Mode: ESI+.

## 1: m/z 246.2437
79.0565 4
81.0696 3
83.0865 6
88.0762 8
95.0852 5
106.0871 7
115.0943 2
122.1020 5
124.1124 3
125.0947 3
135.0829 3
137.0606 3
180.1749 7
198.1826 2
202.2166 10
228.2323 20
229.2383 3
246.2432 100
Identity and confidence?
The ion is C14H32NO2+. It comes off at 4.6 min.
Peak formulas, by exact mass: m/z 246.2432 precursor | m/z 228.2323 C14H30NO+ | m/z 202.2166 C12H28NO+ | m/z 180.1749 C12H22N+ | m/z 124.1124 C8H14N+ | m/z 106.0871 C4H12NO2+ | m/z 95.0852 C7H11+ | m/z 88.0762 C4H10NO+ | m/z 83.0865 C6H11+ | m/z 81.0696 C6H9+
Candidates for C14H28O2 [M+NH4]+, with the chance of each: 23% Myristic acid, CCCCCCCCCCCCCC(=O)O | 3% Methyl tridecanoate, CCCCCCCCCCCCC(=O)OC | 74% none of these

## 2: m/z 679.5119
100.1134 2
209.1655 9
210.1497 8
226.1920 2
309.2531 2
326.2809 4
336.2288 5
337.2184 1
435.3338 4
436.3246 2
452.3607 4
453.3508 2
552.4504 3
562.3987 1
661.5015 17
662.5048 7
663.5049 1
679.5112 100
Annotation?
[M+H]+ of C36H66N6O6; best candidate, uncertain: O=C1CCCCC(=O)NCCCCCCNC(=O)CCCCC(=O)NCCCCCCNC(=O)CCCCC(=O)NCCCCCCN1. It comes off at 3.8 min.
Peak formulas, by exact mass: m/z 679.5112 precursor | m/z 661.5015 C36H65N6O5+ | m/z 562.3987 C30H52N5O5+ | m/z 552.4504 C30H58N5O4+ | m/z 452.3607 C24H46N5O3+ | m/z 435.3338 C24H43N4O3+ | m/z 336.2288 C18H30N3O3+ | m/z 326.2809 C18H36N3O2+ | m/z 226.1920 C12H24N3O+ | m/z 210.1497 C12H20NO2+ | m/z 209.1655 C12H21N2O+ | m/z 100.1134 C6H14N+
Candidates for C36H66N6O6 [M+H]+, with the chance of each: 60% O=C1CCCCC(=O)NCCCCCCNC(=O)CCCCC(=O)NCCCCCCNC(=O)CCCCC(=O)NCCCCCCN1 | 40% none of these

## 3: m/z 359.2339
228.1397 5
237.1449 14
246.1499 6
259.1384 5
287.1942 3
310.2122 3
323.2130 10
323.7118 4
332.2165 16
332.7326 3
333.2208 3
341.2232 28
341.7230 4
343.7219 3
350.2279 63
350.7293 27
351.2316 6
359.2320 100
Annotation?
Neutral losses: H2O to 341.2232, 2 H2O to 323.2130. It comes off at 3.8 min.

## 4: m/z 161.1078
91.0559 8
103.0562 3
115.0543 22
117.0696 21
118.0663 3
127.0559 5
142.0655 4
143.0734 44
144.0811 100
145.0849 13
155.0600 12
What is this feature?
Likely Tryptamine, NCCc1c[nH]c2ccccc12 (C10H12N2, [M+H]+). Class: Indoles and derivatives. It comes off at 1.3 min.
Peak formulas, by exact mass: m/z 144.0811 C10H10N+ | m/z 143.0734 C10H9N+• | m/z 117.0696 C9H9+ | m/z 115.0543 C9H7+
Candidates for C10H12N2 [M+H]+, with the chance of each: 83% Tryptamine, NCCc1c[nH]c2ccccc12 | 17% none of these

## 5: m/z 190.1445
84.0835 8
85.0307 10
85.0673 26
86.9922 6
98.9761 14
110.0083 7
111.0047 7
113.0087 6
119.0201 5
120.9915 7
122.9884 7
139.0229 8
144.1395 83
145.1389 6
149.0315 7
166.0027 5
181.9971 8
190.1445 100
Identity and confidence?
Best ion formula, uncertain: C9H20NO3+. It comes off at 0.3 min.
Peak formulas, by exact mass: m/z 190.1445 precursor | m/z 144.1395 C8H18NO+

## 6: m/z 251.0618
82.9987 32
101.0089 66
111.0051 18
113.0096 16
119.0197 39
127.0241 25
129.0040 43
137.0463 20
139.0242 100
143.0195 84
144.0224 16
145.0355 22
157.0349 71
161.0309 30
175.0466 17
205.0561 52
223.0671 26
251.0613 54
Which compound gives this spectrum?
Neutral losses: CO to 223.0671, CH2O2 to 205.0561, C5H8O4 to 119.0197. It comes off at 0.3 min.

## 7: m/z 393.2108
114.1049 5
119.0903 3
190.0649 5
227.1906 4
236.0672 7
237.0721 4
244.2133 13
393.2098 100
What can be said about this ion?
The ion is C16H34NaO9+. Another ion of the same compound would help confirm this. It comes off at 2.9 min.

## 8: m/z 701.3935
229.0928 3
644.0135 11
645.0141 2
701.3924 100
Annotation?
The ion is C30H62NaO16+. Another ion of the same compound would help confirm this. It comes off at 3.6 min.

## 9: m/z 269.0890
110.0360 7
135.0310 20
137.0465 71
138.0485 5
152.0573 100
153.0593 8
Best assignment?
The ion is C10H13N4O5+. It comes off at 0.4 min.

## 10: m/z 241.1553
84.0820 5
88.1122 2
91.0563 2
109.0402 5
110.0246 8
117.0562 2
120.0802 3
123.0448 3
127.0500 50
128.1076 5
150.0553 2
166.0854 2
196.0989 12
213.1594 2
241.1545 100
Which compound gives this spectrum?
C12H21N2O3+; most likely C12H20N2O3 as [M+H]+. No structure assigned. A better scan would help confirm this. It comes off at 0.4 min.
Peak formulas, by exact mass: m/z 241.1545 precursor | m/z 196.0989 C10H14NO3+ | m/z 128.1076 C7H14NO+ | m/z 127.0500 C5H7N2O2+ | m/z 123.0448 C7H7O2+ | m/z 120.0802 C8H10N+ | m/z 117.0562 C5H9O3+ | m/z 110.0246 C5H4NO2+ | m/z 109.0402 C5H5N2O+ | m/z 88.1122 C5H14N+ | m/z 84.0820 C5H10N+

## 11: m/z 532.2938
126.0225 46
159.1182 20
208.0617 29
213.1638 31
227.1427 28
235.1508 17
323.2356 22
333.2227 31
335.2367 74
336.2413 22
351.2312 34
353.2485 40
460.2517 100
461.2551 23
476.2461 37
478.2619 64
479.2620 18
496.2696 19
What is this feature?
C26H46NO8S+; most likely C26H45NO8S as [M+H]+. No structure assigned. A better scan would help confirm this. It comes off at 4.0 min.
Peak formulas, by exact mass: m/z 460.2517 C26H38NO4S+ | m/z 353.2485 C24H33O2+ | m/z 351.2312 C24H31O2+ | m/z 335.2367 C24H31O+ | m/z 333.2227 C24H29O+ | m/z 227.1427 C16H19O+ | m/z 213.1638 C16H21+ | m/z 208.0617 C10H10NO4+ | m/z 159.1182 C12H15+ | m/z 126.0225 C2H8NO3S+
Candidates for C26H45NO8S [M+H]+, with the chance of each: 12% CC(CC(=O)NC(CO)CS(=O)(=O)O)C1CCC2C3C(O)CC4CC(O)CCC4(C)C3CC(O)C12C (in silico) | 6% CC(CC(=O)NCC(O)CS(=O)(=O)O)C1CCC2C3C(O)CC4CC(O)CCC4(C)C3CC(O)C12C (in silico) | 82% none of these

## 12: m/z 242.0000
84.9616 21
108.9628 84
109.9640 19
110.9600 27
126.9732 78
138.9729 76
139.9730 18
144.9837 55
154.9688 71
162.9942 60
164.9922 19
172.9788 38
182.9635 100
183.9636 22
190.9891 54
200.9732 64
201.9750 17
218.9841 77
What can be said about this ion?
Reads as inorganic or metal-containing ion. It comes off at 0.2 min.

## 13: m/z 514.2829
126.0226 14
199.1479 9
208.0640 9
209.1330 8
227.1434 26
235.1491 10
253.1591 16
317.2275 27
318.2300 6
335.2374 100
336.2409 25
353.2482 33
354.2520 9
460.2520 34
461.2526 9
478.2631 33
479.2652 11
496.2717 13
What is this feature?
Likely 7-oxo-taurodeoxycholate, CC(CCC(=O)NCCS(=O)(=O)O)C1CCC2C3C(=O)CC4CC(O)CCC4(C)C3CC(O)C12C (C26H43NO7S, [M+H]+). It comes off at 4.1 min.
Peak formulas, by exact mass: m/z 496.2717 C26H42NO6S+ | m/z 478.2631 C26H40NO5S+ | m/z 460.2520 C26H38NO4S+ | m/z 353.2482 C24H33O2+ | m/z 335.2374 C24H31O+ | m/z 317.2275 C24H29+ | m/z 253.1591 C18H21O+ | m/z 235.1491 C18H19+ | m/z 227.1434 C16H19O+ | m/z 209.1330 C16H17+ | m/z 208.0640 C7H14NO4S+ | m/z 199.1479 C15H19+ | m/z 126.0226 C2H8NO3S+
Candidates for C26H43NO7S [M+H]+, with the chance of each: 70% 7-oxo-taurodeoxycholate, CC(CCC(=O)NCCS(=O)(=O)O)C1CCC2C3C(=O)CC4CC(O)CCC4(C)C3CC(O)C12C | 30% none of these

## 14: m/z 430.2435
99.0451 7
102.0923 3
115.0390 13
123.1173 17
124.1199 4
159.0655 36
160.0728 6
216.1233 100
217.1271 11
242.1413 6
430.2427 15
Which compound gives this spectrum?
Likely COC(=O)CCC(=O)OCCN1C(C)(C)CC(OC(=O)CCC(=O)OC)CC1(C)C (C21H35NO8, [M+H]+). Class: Carboxylic acids and derivatives. It comes off at 3.5 min.
Peak formulas, by exact mass: m/z 430.2427 precursor | m/z 242.1413 C12H20NO4+ | m/z 216.1233 C10H18NO4+ | m/z 159.0655 C7H11O4+ | m/z 123.1173 C9H15+ | m/z 115.0390 C5H7O3+ | m/z 99.0451 C5H7O2+
Candidates for C21H35NO8 [M+H]+, with the chance of each: 78% COC(=O)CCC(=O)OCCN1C(C)(C)CC(OC(=O)CCC(=O)OC)CC1(C)C | 22% none of these

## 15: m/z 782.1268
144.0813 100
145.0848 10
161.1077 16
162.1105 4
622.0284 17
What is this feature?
By mass alone: 161.1077 C10H13N2+, 144.0813 C10H10N+. It comes off at 1.2 min.

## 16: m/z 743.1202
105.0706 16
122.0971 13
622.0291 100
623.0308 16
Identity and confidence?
By mass alone: 122.0971 C8H12N+, 105.0706 C8H9+. It comes off at 0.7 min.

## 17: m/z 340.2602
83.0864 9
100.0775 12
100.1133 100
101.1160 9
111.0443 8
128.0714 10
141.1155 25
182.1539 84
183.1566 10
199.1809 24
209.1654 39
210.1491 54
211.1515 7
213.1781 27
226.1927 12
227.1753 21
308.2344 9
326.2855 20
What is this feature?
Best ion formula, uncertain: C18H34N3O3+. It comes off at 3.8 min.
Peak formulas, by exact mass: m/z 308.2344 C17H30N3O2+ | m/z 227.1753 C12H23N2O2+ | m/z 226.1927 C12H24N3O+ | m/z 210.1491 C12H20NO2+ | m/z 209.1654 C12H21N2O+ | m/z 199.1809 C11H23N2O+ | m/z 182.1539 C11H20NO+ | m/z 128.0714 C6H10NO2+ | m/z 111.0443 C6H7O2+ | m/z 100.1133 C6H14N+ | m/z 83.0864 C6H11+
Candidates for C18H33N3O3 [M+H]+, with the chance of each: 23% O=C1CCCCCNC(=O)CCCCC(=O)NCCCCCCN1 (in silico) | 77% none of these

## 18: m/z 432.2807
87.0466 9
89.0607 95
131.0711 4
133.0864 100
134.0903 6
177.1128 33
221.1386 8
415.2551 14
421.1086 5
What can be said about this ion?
Likely Nonaethylene glycol, OCCOCCOCCOCCOCCOCCOCCOCCOCCO (C18H38O10, [M+NH4]+). It comes off at 3.0 min.
Peak formulas, by exact mass: m/z 415.2551 C18H39O10+ | m/z 221.1386 C10H21O5+ | m/z 177.1128 C8H17O4+ | m/z 133.0864 C6H13O3+ | m/z 131.0711 C6H11O3+ | m/z 89.0607 C4H9O2+
Candidates for C18H38O10 [M+NH4]+, with the chance of each: 88% Nonaethylene glycol, OCCOCCOCCOCCOCCOCCOCCOCCOCCO | 12% none of these

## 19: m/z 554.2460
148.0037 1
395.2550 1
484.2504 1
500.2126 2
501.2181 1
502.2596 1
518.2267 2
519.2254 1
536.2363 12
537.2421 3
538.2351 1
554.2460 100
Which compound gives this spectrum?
Neutral losses: H2O to 536.2363, 2 H2O to 518.2267. Formula candidates: C23H40NO14+, score 0.78. If right, neutral C23H39NO14, [M+H]+. Assuming C23H40NO14+: peaks explained: 536.2363 C23H38NO13+, 518.2267 C23H36NO12+, 500.2126 C23H34NO11+. It comes off at 4.4 min.

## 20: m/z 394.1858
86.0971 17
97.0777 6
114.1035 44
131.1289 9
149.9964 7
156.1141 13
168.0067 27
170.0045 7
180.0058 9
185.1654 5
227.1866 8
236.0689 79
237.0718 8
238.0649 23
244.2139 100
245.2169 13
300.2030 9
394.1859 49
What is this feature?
By mass alone: 131.1289 C5H15N4+, 86.0971 C5H12N+. Possible markers: 86.0971 (leucine or isoleucine immonium). It comes off at 2.4 min.

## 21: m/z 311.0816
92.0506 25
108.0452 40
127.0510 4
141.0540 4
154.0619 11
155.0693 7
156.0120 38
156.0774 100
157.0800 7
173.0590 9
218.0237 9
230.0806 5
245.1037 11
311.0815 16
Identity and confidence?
Likely Sulfadimethoxine, COc1cc(NS(=O)(=O)c2ccc(N)cc2)nc(OC)n1 (C12H14N4O4S, [M+H]+). It comes off at 3.9 min.
Peak formulas, by exact mass: m/z 311.0815 precursor | m/z 245.1037 C12H13N4O2+ | m/z 218.0237 C6H8N3O4S+ | m/z 156.0774 C6H10N3O2+ | m/z 156.0120 C6H6NO2S+ | m/z 154.0619 C6H8N3O2+ | m/z 108.0452 C6H6NO+ | m/z 92.0506 C6H6N+
Candidates for C12H14N4O4S [M+H]+, with the chance of each: 79% Sulfadimethoxine, COc1cc(NS(=O)(=O)c2ccc(N)cc2)nc(OC)n1 | 9% sulphamoprine, COc1cc(OC)nc(NS(=O)(=O)c2ccc(N)cc2)n1 | 5% Sulfadoxine, COc1ncnc(NS(=O)(=O)c2ccc(N)cc2)c1OC | 7% none of these

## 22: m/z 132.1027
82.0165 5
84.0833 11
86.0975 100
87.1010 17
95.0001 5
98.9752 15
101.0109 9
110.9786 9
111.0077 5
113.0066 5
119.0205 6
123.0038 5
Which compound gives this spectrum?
C6H14NO2+; most likely C6H13NO2 as [M+H]+. No structure assigned. A better scan would help confirm this. It comes off at 0.3 min.
Peak formulas, by exact mass: m/z 86.0975 C5H12N+
Candidates for C6H13NO2 [M+H]+, with the chance of each: 25% Leucine, CC(C)CC(N)C(=O)O | 3% Isoleucine, CCC(C)C(N)C(=O)O | 72% none of these

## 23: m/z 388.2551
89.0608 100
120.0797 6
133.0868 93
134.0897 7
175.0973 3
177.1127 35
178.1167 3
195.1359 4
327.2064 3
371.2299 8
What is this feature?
Likely Octaethylene glycol, OCCOCCOCCOCCOCCOCCOCCOCCO (C16H34O9, [M+NH4]+). Class: Organooxygen compounds. It comes off at 2.9 min.
Peak formulas, by exact mass: m/z 371.2299 C16H35O9+ | m/z 177.1127 C8H17O4+ | m/z 133.0868 C6H13O3+ | m/z 89.0608 C4H9O2+
Candidates for C16H34O9 [M+NH4]+, with the chance of each: 90% Octaethylene glycol, OCCOCCOCCOCCOCCOCCOCCOCCO | 10% none of these

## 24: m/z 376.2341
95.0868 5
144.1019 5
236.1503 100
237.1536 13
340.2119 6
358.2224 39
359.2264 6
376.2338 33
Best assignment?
A weak lead: LDGTS 8:1;O, C18H33NO7, [M+H]+. It comes off at 2.7 min.
Peak formulas, by exact mass: m/z 376.2338 precursor | m/z 358.2224 C18H32NO6+ | m/z 340.2119 C18H30NO5+ | m/z 236.1503 C10H22NO5+ | m/z 144.1019 C7H14NO2+ | m/z 95.0868 C7H11+

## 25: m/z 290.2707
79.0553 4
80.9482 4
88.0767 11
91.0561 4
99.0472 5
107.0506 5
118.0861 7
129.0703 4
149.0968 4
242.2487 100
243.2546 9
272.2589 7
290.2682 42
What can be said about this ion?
Best ion formula, uncertain: C16H36NO3+. It comes off at 5.3 min.
Peak formulas, by exact mass: m/z 290.2682 precursor | m/z 272.2589 C16H34NO2+ | m/z 242.2487 C15H32NO+ | m/z 118.0861 C5H12NO2+ | m/z 88.0767 C4H10NO+ | m/z 79.0553 C6H7+
Candidates for C16H36NO3 [M]+, with the chance of each: 43% dodecyl-hydroxy-bis(2-hydroxyethyl)azanium, CCCCCCCCCCCC[N+](O)(CCO)CCO | 57% none of these

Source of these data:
Source given for the study: fish gut microbiome
Mass spectrometer: maXis
Material: gut microbiome culture with seaweed
Method: maXis LC-MS/MS
Title: Seaweed Digestion Cultures
